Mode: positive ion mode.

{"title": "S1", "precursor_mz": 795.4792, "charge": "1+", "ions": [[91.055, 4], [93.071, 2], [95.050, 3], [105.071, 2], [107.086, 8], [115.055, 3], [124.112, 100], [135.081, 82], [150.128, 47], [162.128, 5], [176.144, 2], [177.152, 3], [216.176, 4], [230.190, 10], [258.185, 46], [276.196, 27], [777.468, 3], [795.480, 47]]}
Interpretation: Fragments with one fitting formula: 150.128 C10H16N+, 135.081 C9H11O+, 124.112 C8H14N+, 107.086 C8H11+. Formula: undetermined. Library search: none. Retention time: 8.2 min.

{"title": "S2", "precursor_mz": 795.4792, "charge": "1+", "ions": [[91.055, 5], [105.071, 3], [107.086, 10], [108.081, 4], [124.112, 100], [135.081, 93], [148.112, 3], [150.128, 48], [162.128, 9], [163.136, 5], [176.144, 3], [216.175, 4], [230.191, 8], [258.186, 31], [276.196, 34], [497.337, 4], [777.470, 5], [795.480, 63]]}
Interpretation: Fragments with one fitting formula: 162.128 C11H16N+, 150.128 C10H16N+, 135.081 C9H11O+, 124.112 C8H14N+, 107.086 C8H11+. Formula: undetermined. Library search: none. Retention time: 8.0 min.

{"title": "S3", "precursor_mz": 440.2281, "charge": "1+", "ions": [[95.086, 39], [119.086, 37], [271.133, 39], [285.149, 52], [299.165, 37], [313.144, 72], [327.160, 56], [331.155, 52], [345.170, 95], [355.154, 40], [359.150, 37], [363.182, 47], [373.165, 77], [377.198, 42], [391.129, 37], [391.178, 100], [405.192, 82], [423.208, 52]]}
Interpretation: Likely formula C22H30O8 ([M+NH4]+, ion C22H34NO8+). (p = 0.92). Retention time: 8.3 min.
Annotated peaks: 405.192 C22H29O7+ (loss of H2O + NH3); 373.165 C21H25O6+ (loss of CH9NO2); 363.182 C20H27O6+ (loss of C2H7NO2); 359.150 C20H23O6+ (loss of C2H11NO2); 355.154 C21H23O5+ (loss of CH11NO3); 345.170 C20H25O5+ (loss of C2H9NO3); 331.155 C19H23O5+; 327.160 C20H23O4+; 313.144 C19H21O4+; 299.165 C19H23O3+; 119.086 C9H11+; 95.086 C7H11+

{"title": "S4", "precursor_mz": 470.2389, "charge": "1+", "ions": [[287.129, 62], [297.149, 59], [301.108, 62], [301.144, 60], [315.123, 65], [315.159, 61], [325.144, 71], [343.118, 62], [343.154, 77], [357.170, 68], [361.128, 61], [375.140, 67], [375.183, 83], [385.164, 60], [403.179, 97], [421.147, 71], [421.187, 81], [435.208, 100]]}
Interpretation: Likely formula C23H32O9 ([M+NH4]+, ion C23H36NO9+). Retention time: 8.0 min.

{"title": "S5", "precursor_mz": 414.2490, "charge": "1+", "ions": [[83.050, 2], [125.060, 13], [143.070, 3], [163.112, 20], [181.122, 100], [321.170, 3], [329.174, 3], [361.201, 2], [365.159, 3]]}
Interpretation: Likely formula C21H32O7 ([M+NH4]+, ion C21H36NO7+). (p = 0.75). Retention time: 7.8 min.
Annotated peaks: 181.122 C11H17O2+; 163.112 C11H15O+; 125.060 C7H9O2+

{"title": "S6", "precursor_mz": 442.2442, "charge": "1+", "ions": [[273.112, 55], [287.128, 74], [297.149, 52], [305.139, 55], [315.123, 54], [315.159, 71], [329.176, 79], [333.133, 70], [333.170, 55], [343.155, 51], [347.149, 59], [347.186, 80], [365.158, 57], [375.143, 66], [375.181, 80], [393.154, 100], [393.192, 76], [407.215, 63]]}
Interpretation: Likely formula C22H32O8 ([M+NH4]+, ion C22H36NO8+). Retention time: 8.5 min.

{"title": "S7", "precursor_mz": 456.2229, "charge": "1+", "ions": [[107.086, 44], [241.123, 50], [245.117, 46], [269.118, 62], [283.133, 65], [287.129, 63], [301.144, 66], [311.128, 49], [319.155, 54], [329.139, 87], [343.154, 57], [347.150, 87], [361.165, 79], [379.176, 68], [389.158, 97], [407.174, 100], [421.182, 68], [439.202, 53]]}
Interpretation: Likely formula C22H30O9 ([M+NH4]+, ion C22H34NO9+). (p = 0.96). Retention time: 8.0 min.
Annotated peaks: 379.176 C20H27O7+ (loss of C2H7NO2); 361.165 C20H25O6+ (loss of C2H9NO3); 347.150 C19H23O6+; 343.154 C20H23O5+; 329.139 C19H21O5+; 319.155 C18H23O5+; 311.128 C19H19O4+; 241.123 C16H17O2+; 107.086 C8H11+

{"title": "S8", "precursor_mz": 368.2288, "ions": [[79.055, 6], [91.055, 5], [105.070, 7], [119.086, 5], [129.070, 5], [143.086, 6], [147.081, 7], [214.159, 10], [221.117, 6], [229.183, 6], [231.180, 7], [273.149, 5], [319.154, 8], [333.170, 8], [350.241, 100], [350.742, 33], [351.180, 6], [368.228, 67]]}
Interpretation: Fragments with one fitting formula: 143.086 C11H11+, 129.070 C10H9+, 119.086 C9H11+, 105.070 C8H9+, 79.055 C6H7+. Formula: undetermined. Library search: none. Retention time: 8.4 min.

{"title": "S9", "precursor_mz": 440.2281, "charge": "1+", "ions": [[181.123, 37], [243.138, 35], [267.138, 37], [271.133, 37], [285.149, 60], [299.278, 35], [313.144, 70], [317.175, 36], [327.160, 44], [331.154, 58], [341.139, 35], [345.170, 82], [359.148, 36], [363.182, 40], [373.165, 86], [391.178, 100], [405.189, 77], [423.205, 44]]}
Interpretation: Likely formula C22H30O8 ([M+NH4]+, ion C22H34NO8+). This scan alone may not settle the call. (p = 0.93). Retention time: 8.7 min.
Annotated peaks: 373.165 C21H25O6+ (loss of CH9NO2); 363.182 C20H27O6+ (loss of C2H7NO2); 345.170 C20H25O5+ (loss of C2H9NO3); 341.139 C20H21O5+ (loss of C2H13NO3); 331.154 C19H23O5+; 327.160 C20H23O4+; 317.175 C19H25O4+; 313.144 C19H21O4+; 243.138 C16H19O2+; 181.123 C11H17O2+

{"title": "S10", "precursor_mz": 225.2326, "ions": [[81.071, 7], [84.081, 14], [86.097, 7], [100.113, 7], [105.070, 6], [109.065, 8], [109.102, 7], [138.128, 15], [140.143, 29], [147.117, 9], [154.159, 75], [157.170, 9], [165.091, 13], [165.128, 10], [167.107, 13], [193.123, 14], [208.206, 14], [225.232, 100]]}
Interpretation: Likely formula C14H28N2 ([M+H]+, ion C14H29N2+). This scan alone may not settle the call. (p = 0.77). Retention time: 8.5 min.
Annotated peaks: 225.232 C14H29N2+ precursor; 208.206 C14H26N+ (loss of NH3); 157.170 C9H21N2+ (loss of C5H8); 154.159 C10H20N+ (loss of C4H9N); 140.143 C9H18N+ (loss of C5H11N); 138.128 C9H16N+ (loss of C5H13N); 109.102 C8H13+; 105.070 C8H9+; 100.113 C6H14N+; 86.097 C5H12N+; 84.081 C5H10N+; 81.071 C6H9+

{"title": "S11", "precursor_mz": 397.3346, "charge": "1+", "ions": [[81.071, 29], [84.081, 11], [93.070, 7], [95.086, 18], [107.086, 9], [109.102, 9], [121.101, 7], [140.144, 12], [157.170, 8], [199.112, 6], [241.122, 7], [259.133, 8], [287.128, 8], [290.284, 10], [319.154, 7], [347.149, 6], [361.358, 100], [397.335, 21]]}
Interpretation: Losses from the precursor: HCl to 361.358. Fragments with one fitting formula: 157.170 C9H21N2+, 140.144 C9H18N+, 121.101 C9H13+, 109.102 C8H13+, 107.086 C8H11+, 95.086 C7H11+, 93.070 C7H9+, 84.081 C5H10N+, 81.071 C6H9+. Formula: undetermined. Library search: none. Retention time: 8.1 min.

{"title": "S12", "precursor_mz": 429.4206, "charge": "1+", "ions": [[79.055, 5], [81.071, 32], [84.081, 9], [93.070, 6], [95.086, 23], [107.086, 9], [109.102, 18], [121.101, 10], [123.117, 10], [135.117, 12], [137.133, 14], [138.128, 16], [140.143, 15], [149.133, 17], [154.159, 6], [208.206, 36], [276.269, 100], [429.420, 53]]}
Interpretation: [M+H]+ of C29H52N2; a weak lead is CC(C)=CCNCCCCN(CC=C(C)C)CC1C(C)=CCC2C(C)(C)CCCC12C or something close to it. (p = 0.51). Retention time: 8.5 min.
Annotated peaks: 429.420 C29H53N2+ precursor; 276.269 C19H34N+; 208.206 C14H26N+; 154.159 C10H20N+; 149.133 C11H17+; 140.143 C9H18N+; 138.128 C9H16N+; 137.133 C10H17+; 135.117 C10H15+; 123.117 C9H15+; 121.101 C9H13+; 109.102 C8H13+; 107.086 C8H11+; 95.086 C7H11+; 93.070 C7H9+; 84.081 C5H10N+; 81.071 C6H9+; 79.055 C6H7+
Ranked candidates for C29H52N2 [M+H]+: CC(C)=CCNCCCCN(CC=C(C)C)CC1C(C)=CCC2C(C)(C)CCCC12C 19%; CC(C)=CCCC(C)=CCCC(C)=CCNCCCCNCC=C(C)CCC=C(C)C (in silico) 10%; other 71%

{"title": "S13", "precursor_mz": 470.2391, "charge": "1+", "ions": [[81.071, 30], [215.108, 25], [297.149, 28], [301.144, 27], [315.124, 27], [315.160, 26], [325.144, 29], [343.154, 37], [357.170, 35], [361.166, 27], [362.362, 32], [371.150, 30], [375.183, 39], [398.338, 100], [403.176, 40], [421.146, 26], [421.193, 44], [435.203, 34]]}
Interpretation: Likely formula C23H32O9 ([M+NH4]+, ion C23H36NO9+). (p = 0.92). Retention time: 8.5 min.
Annotated peaks: 435.203 C23H31O8+ (loss of H2O + NH3); 403.176 C22H27O7+ (loss of CH9NO2); 371.150 C21H23O6+ (loss of C2H13NO3); 361.166 C20H25O6+; 357.170 C21H25O5+; 343.154 C20H23O5+; 325.144 C20H21O4+; 215.108 C14H15O2+; 81.071 C6H9+

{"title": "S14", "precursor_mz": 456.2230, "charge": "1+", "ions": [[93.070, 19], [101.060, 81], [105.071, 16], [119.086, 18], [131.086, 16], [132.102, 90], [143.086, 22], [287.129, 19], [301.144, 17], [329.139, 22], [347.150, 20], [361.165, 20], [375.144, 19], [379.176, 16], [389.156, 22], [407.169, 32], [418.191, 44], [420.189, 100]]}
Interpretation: Composition C22H34NO9+; not identified further. (p = 0.99). Retention time: 8.6 min.
Annotated peaks: 379.176 C20H27O7+ (loss of C2H7NO2); 375.144 C20H23O7+ (loss of C2H11NO2); 361.165 C20H25O6+ (loss of C2H9NO3); 347.150 C19H23O6+; 329.139 C19H21O5+; 143.086 C11H11+; 131.086 C10H11+; 119.086 C9H11+; 105.071 C8H9+; 101.060 C5H9O2+; 93.070 C7H9+

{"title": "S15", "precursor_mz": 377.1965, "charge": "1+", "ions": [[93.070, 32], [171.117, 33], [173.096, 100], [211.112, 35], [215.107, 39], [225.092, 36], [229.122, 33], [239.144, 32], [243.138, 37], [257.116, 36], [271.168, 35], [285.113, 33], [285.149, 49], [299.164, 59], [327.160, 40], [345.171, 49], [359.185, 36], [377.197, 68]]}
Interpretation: Likely formula C21H28O6 ([M+H]+, ion C21H29O6+). (p = 0.86). Retention time: 8.4 min.
Annotated peaks: 377.197 C21H29O6+ precursor; 345.171 C20H25O5+ (loss of CH4O); 327.160 C20H23O4+ (loss of CH6O2); 299.164 C19H23O3+ (loss of C2H6O3); 285.149 C18H21O3+ (loss of C3H8O3); 243.138 C16H19O2+; 239.144 C17H19O+; 229.122 C15H17O2+; 215.107 C14H15O2+; 211.112 C15H15O+; 173.096 C12H13O+; 171.117 C13H15+; 93.070 C7H9+

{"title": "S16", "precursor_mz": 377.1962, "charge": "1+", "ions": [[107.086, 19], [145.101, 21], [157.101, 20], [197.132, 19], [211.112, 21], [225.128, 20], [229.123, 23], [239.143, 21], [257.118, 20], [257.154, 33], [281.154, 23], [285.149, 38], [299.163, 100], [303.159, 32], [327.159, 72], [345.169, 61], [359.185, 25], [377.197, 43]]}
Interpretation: Likely formula C21H28O6 ([M+H]+, ion C21H29O6+). (p = 0.87). Retention time: 8.6 min.
Annotated peaks: 377.197 C21H29O6+ precursor; 359.185 C21H27O5+ (loss of H2O); 345.169 C20H25O5+ (loss of CH4O); 303.159 C18H23O4+ (loss of C3H6O2); 285.149 C18H21O3+ (loss of C3H8O3); 281.154 C19H21O2+ (loss of C2H8O4); 257.154 C17H21O2+; 257.118 C16H17O3+; 239.143 C17H19O+; 229.123 C15H17O2+; 225.128 C16H17O+; 211.112 C15H15O+; 197.132 C15H17+; 157.101 C12H13+; 107.086 C8H11+

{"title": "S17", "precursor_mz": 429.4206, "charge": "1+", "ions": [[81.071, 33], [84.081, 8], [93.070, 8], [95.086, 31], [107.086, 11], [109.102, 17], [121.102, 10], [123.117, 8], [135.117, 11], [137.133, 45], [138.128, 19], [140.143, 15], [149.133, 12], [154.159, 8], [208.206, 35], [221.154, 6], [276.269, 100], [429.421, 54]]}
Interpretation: [M+H]+ of C29H52N2; a weak lead is CC(C)=CCNCCCCN(CC=C(C)C)CC1C(C)=CCC2C(C)(C)CCCC12C or something close to it. (p = 0.50). Retention time: 8.7 min.
Annotated peaks: 429.421 C29H53N2+ precursor; 276.269 C19H34N+; 208.206 C14H26N+; 154.159 C10H20N+; 149.133 C11H17+; 140.143 C9H18N+; 138.128 C9H16N+; 137.133 C10H17+; 135.117 C10H15+; 123.117 C9H15+; 121.102 C9H13+; 109.102 C8H13+; 107.086 C8H11+; 95.086 C7H11+; 93.070 C7H9+; 84.081 C5H10N+; 81.071 C6H9+
Ranked candidates for C29H52N2 [M+H]+: CC(C)=CCNCCCCN(CC=C(C)C)CC1C(C)=CCC2C(C)(C)CCCC12C 19%; CC(C)=CCCC(C)=CCCC(C)=CCNCCCCNCC=C(C)CCC=C(C)C (in silico) 10%; other 71%

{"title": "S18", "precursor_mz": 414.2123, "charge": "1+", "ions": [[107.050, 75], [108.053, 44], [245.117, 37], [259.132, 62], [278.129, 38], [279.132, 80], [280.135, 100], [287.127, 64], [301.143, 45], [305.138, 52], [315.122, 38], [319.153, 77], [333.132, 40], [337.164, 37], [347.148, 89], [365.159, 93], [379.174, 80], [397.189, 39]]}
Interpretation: Composition C20H32NO8+; not identified further. This scan alone may not settle the call. Retention time: 7.9 min.

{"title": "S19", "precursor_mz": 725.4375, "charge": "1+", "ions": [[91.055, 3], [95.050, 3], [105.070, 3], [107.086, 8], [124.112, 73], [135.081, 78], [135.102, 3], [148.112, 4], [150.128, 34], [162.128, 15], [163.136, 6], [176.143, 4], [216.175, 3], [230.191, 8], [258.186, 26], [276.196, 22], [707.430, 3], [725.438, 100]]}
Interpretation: Tentative formulas, best first: C41H61N2O9+ 0.57. The first would be C41H60N2O9 as [M+H]+. If C41H61N2O9+: peaks explained: 276.196 C17H26NO2+, 258.186 C17H24NO+, 230.191 C16H24N+, 216.175 C15H22N+, 176.143 C12H18N+, 162.128 C11H16N+, 150.128 C10H16N+, 148.112 C10H14N+, 135.081 C9H11O+, 124.112 C8H14N+, 107.086 C8H11+, 91.055 C7H7+. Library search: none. Retention time: 8.0 min.

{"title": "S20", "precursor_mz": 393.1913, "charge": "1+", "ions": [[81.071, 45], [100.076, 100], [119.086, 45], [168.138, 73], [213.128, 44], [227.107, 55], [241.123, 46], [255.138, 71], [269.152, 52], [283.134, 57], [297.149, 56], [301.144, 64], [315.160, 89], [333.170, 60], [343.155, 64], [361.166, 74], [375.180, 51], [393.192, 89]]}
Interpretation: Best ion formula, uncertain: C21H29O7+. (p = 0.65). Retention time: 8.1 min.
Annotated peaks: 393.192 C21H29O7+ precursor; 361.166 C20H25O6+ (loss of CH4O); 343.155 C20H23O5+ (loss of CH6O2); 333.170 C19H25O5+ (loss of C2H4O2); 315.160 C19H23O4+ (loss of C2H6O3); 301.144 C18H21O4+ (loss of C3H8O3); 297.149 C19H21O3+ (loss of C2H8O4); 283.134 C18H19O3+; 255.138 C17H19O2+; 241.123 C16H17O2+; 227.107 C15H15O2+; 213.128 C15H17O+; 119.086 C9H11+; 81.071 C6H9+

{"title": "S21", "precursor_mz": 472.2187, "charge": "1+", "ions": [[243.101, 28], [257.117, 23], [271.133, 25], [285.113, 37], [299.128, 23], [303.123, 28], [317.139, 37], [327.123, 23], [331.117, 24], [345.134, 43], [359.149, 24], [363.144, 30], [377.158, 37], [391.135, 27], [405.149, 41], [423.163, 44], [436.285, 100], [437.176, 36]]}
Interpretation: Likely formula C22H30O10 ([M+NH4]+, ion C22H34NO10+). Retention time: 7.8 min.

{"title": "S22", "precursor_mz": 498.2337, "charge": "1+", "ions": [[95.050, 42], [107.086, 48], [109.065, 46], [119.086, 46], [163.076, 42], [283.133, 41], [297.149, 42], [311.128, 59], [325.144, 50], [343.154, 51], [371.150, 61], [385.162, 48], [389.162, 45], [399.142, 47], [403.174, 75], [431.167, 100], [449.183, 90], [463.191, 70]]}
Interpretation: Composition C24H36NO10+; not identified further. (p = 1.00). Retention time: 7.9 min.
Annotated peaks: 449.183 C23H29O9+ (loss of CH7NO); 389.162 C21H25O7+; 371.150 C21H23O6+; 163.076 C10H11O2+; 119.086 C9H11+; 109.065 C7H9O+; 107.086 C8H11+; 95.050 C6H7O+

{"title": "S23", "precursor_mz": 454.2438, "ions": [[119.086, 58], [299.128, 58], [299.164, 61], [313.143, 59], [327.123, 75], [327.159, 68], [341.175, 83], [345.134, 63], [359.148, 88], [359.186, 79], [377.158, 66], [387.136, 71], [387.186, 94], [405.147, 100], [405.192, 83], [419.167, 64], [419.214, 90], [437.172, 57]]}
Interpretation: Likely formula C23H32O8 ([M+NH4]+, ion C23H36NO8+). Retention time: 8.1 min.

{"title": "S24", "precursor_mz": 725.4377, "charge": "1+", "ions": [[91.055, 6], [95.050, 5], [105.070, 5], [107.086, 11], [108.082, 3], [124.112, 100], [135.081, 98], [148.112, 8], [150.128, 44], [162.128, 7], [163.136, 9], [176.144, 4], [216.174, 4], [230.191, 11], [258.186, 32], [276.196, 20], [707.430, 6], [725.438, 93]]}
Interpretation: Tentative formulas, best first: C41H61N2O9+ 0.51. The first would be C41H60N2O9 as [M+H]+. If C41H61N2O9+: peaks explained: 707.430 C41H59N2O8+, 276.196 C17H26NO2+, 258.186 C17H24NO+, 230.191 C16H24N+, 162.128 C11H16N+, 150.128 C10H16N+, 148.112 C10H14N+, 135.081 C9H11O+, 124.112 C8H14N+, 107.086 C8H11+, 105.070 C8H9+, 95.050 C6H7O+, 91.055 C7H7+. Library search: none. Retention time: 8.4 min.

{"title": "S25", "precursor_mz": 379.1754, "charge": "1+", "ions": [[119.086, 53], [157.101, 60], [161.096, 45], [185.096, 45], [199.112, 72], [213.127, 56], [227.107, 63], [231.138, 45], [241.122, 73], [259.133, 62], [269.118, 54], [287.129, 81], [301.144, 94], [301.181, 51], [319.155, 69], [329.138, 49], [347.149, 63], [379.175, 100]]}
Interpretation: Likely formula C20H26O7 ([M+H]+, ion C20H27O7+). (p = 0.74). Retention time: 8.4 min.
Annotated peaks: 379.175 C20H27O7+ precursor; 347.149 C19H23O6+ (loss of CH4O); 329.138 C19H21O5+ (loss of CH6O2); 319.155 C18H23O5+ (loss of C2H4O2); 301.181 C19H25O3+ (loss of CH2O4); 301.144 C18H21O4+ (loss of C2H6O3); 287.129 C17H19O4+ (loss of C3H8O3); 269.118 C17H17O3+; 259.133 C16H19O3+; 231.138 C15H19O2+; 227.107 C15H15O2+; 213.127 C15H17O+; 199.112 C14H15O+; 185.096 C13H13O+; 161.096 C11H13O+; 157.101 C12H13+; 119.086 C9H11+

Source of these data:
Source given for the study: environmental samples
MS platform: Q Exactive
Study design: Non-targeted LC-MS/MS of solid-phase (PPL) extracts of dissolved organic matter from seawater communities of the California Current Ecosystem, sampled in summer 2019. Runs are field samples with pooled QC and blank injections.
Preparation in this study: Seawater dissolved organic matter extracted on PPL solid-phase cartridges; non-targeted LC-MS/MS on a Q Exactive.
Extract: PPL solid-phase extraction
Setting: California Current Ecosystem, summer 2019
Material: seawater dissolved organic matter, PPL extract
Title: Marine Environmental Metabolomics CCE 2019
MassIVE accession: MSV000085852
